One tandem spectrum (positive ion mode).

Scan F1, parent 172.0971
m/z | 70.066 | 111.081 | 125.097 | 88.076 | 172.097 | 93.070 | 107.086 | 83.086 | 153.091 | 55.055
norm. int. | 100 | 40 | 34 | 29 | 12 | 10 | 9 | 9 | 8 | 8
ion | C4H8N+ (loss of C4H6O3) | C7H11O+ (loss of CH3NO2) | - | C4H10NO+ (loss of C4H4O2) | C8H14NO3+ (precursor) | C7H9+ (loss of CH5NO3) | - | C6H11+ (loss of C2H3NO3) | - | C4H7+ (loss of C4H7NO3)
Call: Tentatively pyrrolidin-1-yl 3-oxobutanoate, CC(=O)CC(=O)ON1CCCC1 (C8H13NO3, [M+H]+). Confidence 0.64. Observed at 2.6 min.
Ranked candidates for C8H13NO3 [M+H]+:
- pyrrolidin-1-yl 3-oxobutanoate, CC(=O)CC(=O)ON1CCCC1 0.64
- [(E)-butan-2-ylideneamino] 3-oxobutanoate, CCC(C)=NOC(=O)CC(C)=O 0.05
- other 0.31

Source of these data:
Sample origin: Homo sapiens
Instrument: Q Exactive
Sample: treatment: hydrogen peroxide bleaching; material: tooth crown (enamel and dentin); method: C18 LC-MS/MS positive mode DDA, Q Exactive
Data set: phase 3 300 human teeth samples
